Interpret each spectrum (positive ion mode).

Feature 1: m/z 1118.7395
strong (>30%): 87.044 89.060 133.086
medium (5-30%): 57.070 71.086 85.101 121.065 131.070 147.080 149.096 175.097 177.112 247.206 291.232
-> Fragments with one fitting formula: 149.096 C10H13O+, 133.086 C6H13O3+, 131.070 C6H11O3+, 121.065 C8H9O+, 89.060 C4H9O2+, 87.044 C4H7O2+, 85.101 C6H13+, 71.086 C5H11+, 57.070 C4H9+. Commonly read as 133.086 (polyethylene glycol unit), 89.060 (polyethylene glycol unit), though other structures fit. Retention time: 5.6 min.

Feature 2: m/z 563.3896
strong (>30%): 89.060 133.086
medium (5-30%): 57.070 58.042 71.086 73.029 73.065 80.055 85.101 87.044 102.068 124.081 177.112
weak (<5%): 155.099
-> Tentative formulas, best first: C28H55N2O9+ (85% of fragment height). Fragments with one fitting formula: 133.086 C6H13O3+, 89.060 C4H9O2+, 87.044 C4H7O2+, 85.101 C6H13+, 73.065 C4H9O+, 73.029 C3H5O2+, 71.086 C5H11+, 57.070 C4H9+. Commonly read as 133.086 (polyethylene glycol unit), 89.060 (polyethylene glycol unit), though other structures fit. Retention time: 5.9 min.

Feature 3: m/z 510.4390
strong (>30%): 57.070 [C4H9+] 71.086 [C5H11+] 73.029 [C3H5O2+] 85.101 [C6H13+] 89.060 133.086
medium (5-30%): 69.070 [C5H9+] 83.086 [C6H11+] 87.044 [C4H7O2+] 103.039 [C4H7O3+] 177.112 283.175 [C12H27O7+] 465.378 [C25H53O7+ (loss of C2H7N)] 493.411 [C27H57O7+ (loss of NH3)]
-> Tentatively CCCCCCCCCCCCCCCOCCOCCOCCOCCOCCOCCO or a related isomer (C27H56O7, [M+NH4]+). Likely class: Organooxygen compounds. Confidence 0.55. Retention time: 6.2 min.
Possible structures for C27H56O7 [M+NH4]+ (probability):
  CCCCCCCCCCCCCCCOCCOCCOCCOCCOCCOCCO, p=0.55
  other, p=0.45

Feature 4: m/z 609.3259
strong (>30%): 479.262 [C24H40NaO8+] 507.257 [C25H40NaO9+]
medium (5-30%): 57.070 [C4H9+] 71.086 [C5H11+] 81.070 [C6H9+] 89.060 [C4H9O2+] 133.086 [C6H13O3+] 247.059 [C11H12NaO5+] 275.053 [C12H12NaO6+] 305.136 [C15H22NaO5+] 309.280 [C20H37O2+] 310.282 405.187 [C20H30NaO7+] 609.322 [C30H50NaO11+ precursor]
-> Tentative composition C30H50NaO11+. Confidence 0.52. Retention time: 6.8 min.

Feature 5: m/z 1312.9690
strong (>30%): 59.050 [C3H7O+] 117.091 [C6H13O2+]
medium (5-30%): 57.034 [C3H5O+] 99.081 [C6H11O+] 115.076 [C6H11O2+] 175.133 [C9H19O3+] 222.838 398.839 413.886 506.120 716.498 874.437 1092.741 1222.789
-> Tentative composition C66H138NO23+. Confidence 0.54. Retention time: 6.8 min.
Possible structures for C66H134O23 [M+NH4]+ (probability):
  CC(O)COC(C)COC(C)COC(C)COC(C)COC(C)COC(C)COC(C)COC(C)COC(C)COC(C)COC(C)COC(C)COC(C)COC(C)COC(C)COC(C)COC(C)COC(C)COC(C)COC(C)COC(C)CO, p=0.18
  other, p=0.82

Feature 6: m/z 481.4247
strong (>30%): 55.055 57.070 69.070 71.086 81.070 83.086 95.086 97.101 109.101 111.117 121.101 133.101 463.354 481.428
-> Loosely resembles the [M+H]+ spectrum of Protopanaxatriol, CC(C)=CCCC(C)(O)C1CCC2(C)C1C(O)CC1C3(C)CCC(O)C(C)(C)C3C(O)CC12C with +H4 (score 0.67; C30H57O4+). Tentative formulas, best first: C30H57O4+ (84% of fragment height). The first would be C30H56O4 as [M+H]+. If C30H57O4+: main product ions: 133.101 C10H13+, 121.101 C9H13+, 111.117 C8H15+, 109.101 C8H13+, 97.101 C7H13+, 95.086 C7H11+, 83.086 C6H11+, 81.070 C6H9+, 71.086 C5H11+, 69.070 C5H9+, 57.070 C4H9+, 55.055 C4H7+. Retention time: 7.4 min.

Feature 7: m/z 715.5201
strong (>30%): 59.050 [C3H7O+] 117.091 [C6H13O2+]
medium (5-30%): 57.034 [C3H5O+] 66.941 91.902 125.059 [C7H9O2+] 175.133 [C9H19O3+] 535.823
-> [M+H]+ of C36H74O13; probably PPG (12), CC(O)COC(C)COC(C)COC(C)COC(C)COC(C)COC(C)COC(C)COC(C)COC(C)COC(C)COC(C)CO or a near isomer. Likely class: Organooxygen compounds. Confidence 0.89. Retention time: 7.5 min.
Possible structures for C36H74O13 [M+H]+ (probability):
  PPG (12), CC(O)COC(C)COC(C)COC(C)COC(C)COC(C)COC(C)COC(C)COC(C)COC(C)COC(C)COC(C)CO, p=0.43
  other, p=0.57

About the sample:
Species: Homo sapiens
MS platform: Q Exactive
Preparation in this study: Dry swabs extracted with ethanol-water or methanol-water, with sulfa drug internal standards; reverse-phase C18 LC-MS on Q Exactive, positive electrospray.
This injection: clinical group: Staphylococcus aureus device infection; time: day 5; extract: methanol-water (4:1); method: C18 reverse phase, positive ESI, Q Exactive; material: saliva swab; treatment: bacteriophage therapy with antibiotics
Data set: Bacteriophage
